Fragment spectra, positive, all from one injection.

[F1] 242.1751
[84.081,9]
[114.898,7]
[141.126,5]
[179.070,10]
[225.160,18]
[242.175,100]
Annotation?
Ion formula probably C13H24NO3+. Another ion of the same compound would help confirm this. Retention 0.5 min.

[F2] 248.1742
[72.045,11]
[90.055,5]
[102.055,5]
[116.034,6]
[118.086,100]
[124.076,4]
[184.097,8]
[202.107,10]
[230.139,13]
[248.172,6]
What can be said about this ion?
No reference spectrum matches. Formula: undetermined. Low-mass fragments fit 72.045 C3H6NO+. Retention 2.6 min.

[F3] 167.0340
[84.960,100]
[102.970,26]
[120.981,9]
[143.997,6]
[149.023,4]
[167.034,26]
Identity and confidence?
Likely calcium adduct ion: CaC3H10N3ONa+. Retention 3.0 min.

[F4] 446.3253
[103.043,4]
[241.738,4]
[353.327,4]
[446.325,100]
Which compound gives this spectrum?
Ion formula probably C27H44NO4+. A better scan would help confirm this. Retention 3.8 min.

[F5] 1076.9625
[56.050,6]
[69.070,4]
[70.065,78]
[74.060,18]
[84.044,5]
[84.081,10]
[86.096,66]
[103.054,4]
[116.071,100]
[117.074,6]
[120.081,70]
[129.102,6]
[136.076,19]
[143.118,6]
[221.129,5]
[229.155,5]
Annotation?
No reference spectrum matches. Formula: undetermined. Low-mass fragments fit 143.118 C7H15N2O+, 136.076 C8H10NO+, 129.102 C6H13N2O+, 120.081 C8H10N+, 116.071 C5H10NO2+, 86.096 C5H12N+, 84.081 C5H10N+, 84.044 C4H6NO+, 74.060 C3H8NO+, 70.065 C4H8N+, 56.050 C3H6N+. Possible markers: 136.076 (tyrosine immonium), 120.081 (phenylalanine immonium), 86.096 (leucine or isoleucine immonium). Retention 4.6 min.

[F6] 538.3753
[72.045,39] (C3H6NO+)
[84.045,9] (C4H6NO+)
[96.044,43] (C5H6NO+)
[98.060,10] (C5H8NO+)
[126.055,20] (C6H8NO2+)
[142.981,5]
[144.065,38] (C6H10NO3+)
[162.076,100] (C6H12NO4+)
[500.351,6]
Annotation?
Ion formula probably C30H52NO7+. Class: Steroids and steroid derivatives. Retention 4.6 min.

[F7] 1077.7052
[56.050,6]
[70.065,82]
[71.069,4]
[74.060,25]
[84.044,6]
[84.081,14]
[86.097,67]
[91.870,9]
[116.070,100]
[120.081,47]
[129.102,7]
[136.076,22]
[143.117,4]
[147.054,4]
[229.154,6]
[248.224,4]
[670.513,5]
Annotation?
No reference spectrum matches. Formula: undetermined. Low-mass fragments fit 136.076 C8H10NO+, 120.081 C8H10N+, 116.070 C5H10NO2+, 86.097 C5H12N+, 84.081 C5H10N+, 84.044 C4H6NO+, 74.060 C3H8NO+, 70.065 C4H8N+, 56.050 C3H6N+. Possible markers: 136.076 (tyrosine immonium), 120.081 (phenylalanine immonium), 86.097 (leucine or isoleucine immonium). Retention 4.6 min.

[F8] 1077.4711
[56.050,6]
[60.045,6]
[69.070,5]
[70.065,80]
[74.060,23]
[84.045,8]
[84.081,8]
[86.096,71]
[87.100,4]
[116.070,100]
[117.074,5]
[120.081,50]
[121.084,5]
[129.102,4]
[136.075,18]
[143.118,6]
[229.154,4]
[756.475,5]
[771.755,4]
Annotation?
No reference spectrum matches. Formula: undetermined. Low-mass fragments fit 143.118 C7H15N2O+, 136.075 C8H10NO+, 120.081 C8H10N+, 116.070 C5H10NO2+, 86.096 C5H12N+, 84.081 C5H10N+, 84.045 C4H6NO+, 74.060 C3H8NO+, 70.065 C4H8N+, 60.045 C2H6NO+, 56.050 C3H6N+. Possible markers: 136.075 (tyrosine immonium), 120.081 (phenylalanine immonium), 86.096 (leucine or isoleucine immonium). Retention 4.6 min.

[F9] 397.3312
[81.070,2] (C6H9+)
[93.070,2] (C7H9+)
[95.086,2] (C7H11+)
[96.110,2]
[147.116,2] (C11H15+)
[289.062,1]
[379.246,3]
[397.329,100] (C24H45O4+ (precursor))
Annotation?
Ion formula probably C24H45O4+. Retention 4.7 min.
Ranked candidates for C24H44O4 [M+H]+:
butyl (Z,12R)-12-acetyloxyoctadec-9-enoate, CCCCCCC(CC=CCCCCCCCC(=O)OCCCC)OC(C)=O 0.16
2,2-bis(hydroxymethyl)butyl (9E,12E)-octadeca-9,12-dienoate, CCCCCC=CCC=CCCCCCCCC(=O)OCC(CC)(CO)CO 0.13
tert-butyl 12-acetyloxyoctadec-9-enoate, CCCCCCC(CC=CCCCCCCCC(=O)OC(C)(C)C)OC(C)=O 0.05
12-hexanoyloxyoctadec-9-enoic acid, CCCCCCC(CC=CCCCCCCCC(=O)O)OC(=O)CCCCC 0.03
none of these 0.63

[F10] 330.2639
[95.086,5] (C7H11+)
[109.102,5] (C8H13+)
[238.216,100] (C15H28NO+)
[256.227,46] (C15H30NO2+)
[284.226,5]
[284.257,45]
[312.911,4]
[330.263,12] (C18H36NO4+ (precursor))
Which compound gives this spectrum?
Ion C18H36NO4+, likely [M+H]+ of C18H35NO4; structure open. Class: Carboxylic acids and derivatives. Retention 5.0 min.
Ranked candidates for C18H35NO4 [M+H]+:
CCCCCCCCCCCCNC(CCCC(=O)O)C(=O)O 0.11
none of these 0.89

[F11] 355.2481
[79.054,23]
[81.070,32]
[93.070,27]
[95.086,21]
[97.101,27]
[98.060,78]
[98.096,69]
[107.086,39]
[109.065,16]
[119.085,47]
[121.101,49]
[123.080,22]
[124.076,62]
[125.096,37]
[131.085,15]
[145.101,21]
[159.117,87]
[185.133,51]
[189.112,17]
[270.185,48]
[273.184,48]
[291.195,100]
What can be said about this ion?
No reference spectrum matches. Formula: undetermined. Low-mass fragments fit 145.101 C11H13+, 131.085 C10H11+, 125.096 C8H13O+, 124.076 C7H10NO+, 123.080 C8H11O+, 121.101 C9H13+, 119.085 C9H11+, 109.065 C7H9O+, 107.086 C8H11+, 98.096 C6H12N+, 98.060 C5H8NO+, 97.101 C7H13+, 95.086 C7H11+, 93.070 C7H9+, 81.070 C6H9+, 79.054 C6H7+. Retention 5.1 min.

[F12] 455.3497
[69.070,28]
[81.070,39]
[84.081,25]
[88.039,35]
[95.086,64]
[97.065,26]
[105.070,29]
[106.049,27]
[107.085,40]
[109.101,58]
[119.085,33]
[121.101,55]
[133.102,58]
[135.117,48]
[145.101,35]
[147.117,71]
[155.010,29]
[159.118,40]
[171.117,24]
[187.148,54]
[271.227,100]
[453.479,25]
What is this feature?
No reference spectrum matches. Formula: undetermined. Low-mass fragments fit 171.117 C13H15+, 147.117 C11H15+, 145.101 C11H13+, 135.117 C10H15+, 133.102 C10H13+, 121.101 C9H13+, 119.085 C9H11+, 109.101 C8H13+, 107.085 C8H11+, 106.049 C3H8NO3+, 105.070 C8H9+, 97.065 C6H9O+, 95.086 C7H11+, 88.039 C3H6NO2+, 84.081 C5H10N+, 81.070 C6H9+, 69.070 C5H9+. Possible markers: 84.081 (lysine or pipecolate immonium). Retention 5.1 min.

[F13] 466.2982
[81.070,10] (C6H9+)
[83.086,4] (C6H11+)
[95.086,10] (C7H11+)
[107.085,9] (C8H11+)
[109.101,8] (C8H13+)
[121.101,12] (C9H13+)
[126.022,85] (C2H8NO3S+)
[133.101,5] (C10H13+)
[135.117,18] (C10H15+)
[149.132,15] (C11H17+)
[161.132,6] (C12H17+)
[163.148,9] (C12H19+)
[175.148,4] (C13H19+)
[177.128,11] (C12H17O+)
[189.164,8] (C14H21+)
[203.179,5] (C15H23+)
[208.064,9] (C7H14NO4S+)
[276.127,4]
[294.179,100]
[323.273,21] (C24H35+)
[341.283,24] (C24H37O+)
[466.299,55] (C26H44NO4S+ (precursor))
What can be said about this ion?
The ion is C26H44NO4S+. Class: Steroids and steroid derivatives. Retention 5.2 min.

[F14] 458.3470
[84.081,100] (C5H10N+)
[85.028,12] (C4H5O2+)
[119.085,15] (C9H11+)
[255.211,8]
[273.221,6]
[458.346,7] (C25H48NO6+ (precursor))
Annotation?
A weak lead: CAR 18:1;O2, C25H47NO6, [M+H]+. A better scan would help confirm this. Retention 5.5 min.

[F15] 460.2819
[55.055,9] (C4H7+)
[67.055,22] (C5H7+)
[69.070,11] (C5H9+)
[70.065,8] (C4H8N+)
[79.054,12] (C6H7+)
[81.070,21] (C6H9+)
[82.065,11] (C5H8N+)
[84.081,9] (C5H10N+)
[91.054,10] (C7H7+)
[93.070,17] (C7H9+)
[95.085,19] (C7H11+)
[105.070,9] (C8H9+)
[107.086,14] (C8H11+)
[109.101,9] (C8H13+)
[119.085,13] (C9H11+)
[121.101,10] (C9H13+)
[135.117,8] (C10H15+)
[288.268,60] (C20H34N+)
[306.279,100] (C20H36NO+)
[386.245,10] (C20H37NO4P+)
[442.272,40] (C23H41NO5P+)
[460.282,61] (C23H43NO6P+ (precursor))
Best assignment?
Probably LPE O-18:4, C23H42NO6P, as [M+H]+. Retention 5.8 min.

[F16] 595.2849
[57.034,6] (C3H5O+)
[57.070,19] (C4H9+)
[71.086,18] (C5H11+)
[83.086,8] (C6H11+)
[85.101,13] (C6H13+)
[95.086,18] (C7H11+)
[120.966,7]
[176.992,19] (C3H7NaO5P+)
[203.052,25] (C6H12NaO6+)
[265.008,35] (C6H11NaO8P+)
[283.018,78] (C6H13NaO9P+)
[313.273,100] (C19H37O3+)
[357.053,7]
[415.222,64] (C19H37NaO6P+)
[433.235,17] (C21H38O7P+)
[595.282,39] (C25H49NaO12P+ (precursor))
What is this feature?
Probably LPI 16:0, C25H49O12P, as [M+Na]+. Retention 6.0 min.

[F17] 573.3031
[57.070,11] (C4H9+)
[71.086,12] (C5H11+)
[85.101,7] (C6H13+)
[95.085,10] (C7H11+)
[98.984,9] (H4O4P+)
[123.116,4] (C9H15+)
[155.010,25] (C3H8O5P+)
[313.274,100] (C19H37O3+)
Which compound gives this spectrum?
Probably LPI 16:0, C25H49O12P, as [M+H]+. Retention 6.0 min.

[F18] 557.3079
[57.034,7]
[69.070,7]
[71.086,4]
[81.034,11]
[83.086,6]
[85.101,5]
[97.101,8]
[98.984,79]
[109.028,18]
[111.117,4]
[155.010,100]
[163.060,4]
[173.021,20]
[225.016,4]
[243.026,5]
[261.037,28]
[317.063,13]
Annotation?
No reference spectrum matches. Candidate ion formulas, none certain: C25H50O11P+ 0.38; C30H46NaO8+ 0.15. Low-mass fragments fit 109.028 C6H5O2+, 97.101 C7H13+, 85.101 C6H13+, 83.086 C6H11+, 81.034 C5H5O+, 69.070 C5H9+, 57.034 C3H5O+. Retention 6.2 min.

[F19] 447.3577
[60.045,2] (C2H6NO+)
[67.055,2] (C5H7+)
[69.070,1] (C5H9+)
[72.044,2] (C3H6NO+)
[84.081,16] (C5H10N+)
[85.065,1] (C5H9O+)
[86.097,3] (C5H12N+)
[126.091,4] (C7H12NO+)
[128.108,2] (C7H14NO+)
[130.086,8] (C6H12NO2+)
[172.096,1]
[220.883,1]
[225.194,1]
[276.268,18] (C19H34N+)
[324.092,1]
[360.326,2] (C24H42NO+)
[403.369,2] (C26H47N2O+)
[405.347,3] (C25H45N2O2+)
[431.802,1]
[447.358,100] (C27H47N2O3+ (precursor))
Identity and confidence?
Ion C27H47N2O3+, likely [M+H]+ of C27H46N2O3; structure open. Class: Carboxylic acids and derivatives. Retention 6.3 min.
Ranked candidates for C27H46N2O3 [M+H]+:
CCCCCC=CCC=CCC=CCC=CCCCNCCCCC(NC(C)=O)C(=O)O (in silico) 0.16
CC(=O)NC(CCCCNC1CCC2C3CCC4CCCCC4(C)C3CCC12C)C(=O)O (in silico) 0.05
CC(=O)NC(CCCCNCCCCCCCCCCCCCc1ccccc1)C(=O)O (in silico) 0.03
none of these 0.76

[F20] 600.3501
[62.061,9]
[86.060,8]
[104.107,11]
[207.005,8] (C6H8O6P+)
[266.284,100] (C18H36N+)
[284.295,11] (C18H38NO+)
[286.069,25] (C8H17NO8P+)
[364.262,14] (C18H39NO4P+)
[472.141,7]
[508.301,19]
Which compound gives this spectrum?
Ion formula probably C27H55NO11P+. Retention 6.3 min.

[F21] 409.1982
[67.054,17] (C5H7+)
[69.070,27] (C5H9+)
[81.070,31] (C6H9+)
[83.086,16] (C6H11+)
[93.070,20] (C7H9+)
[95.085,27] (C7H11+)
[98.984,24]
[107.085,21] (C8H11+)
[109.101,40] (C8H13+)
[121.101,16] (C9H13+)
[135.117,20] (C10H15+)
[145.101,19] (C11H13+)
[147.116,30] (C11H15+)
[149.133,23] (C11H17+)
[155.010,34]
[159.117,20] (C12H15+)
[161.132,27] (C12H17+)
[175.148,16] (C13H19+)
[183.042,14] (C10H8NaO2+)
[201.164,16] (C15H21+)
[349.291,16]
[409.200,100] (C23H30NaO5+ (precursor))
Which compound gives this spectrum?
Ion formula probably C23H30NaO5+. Retention 6.6 min.
Ranked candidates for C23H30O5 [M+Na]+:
Stachybotrydial, CC1CCC2C(C)(C)C(O)CCC2(C)C12Cc1c(O)cc(C=O)c(C=O)c1O2 0.10
none of these 0.90

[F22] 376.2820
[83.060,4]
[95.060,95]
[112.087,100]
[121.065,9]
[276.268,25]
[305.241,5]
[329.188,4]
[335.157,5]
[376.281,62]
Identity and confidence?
The ion is C21H39NNaO3+. Another ion of the same compound would help confirm this. Retention 6.7 min.

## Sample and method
Source given for the study: environmental samples
Instrument: Q Exactive
Method: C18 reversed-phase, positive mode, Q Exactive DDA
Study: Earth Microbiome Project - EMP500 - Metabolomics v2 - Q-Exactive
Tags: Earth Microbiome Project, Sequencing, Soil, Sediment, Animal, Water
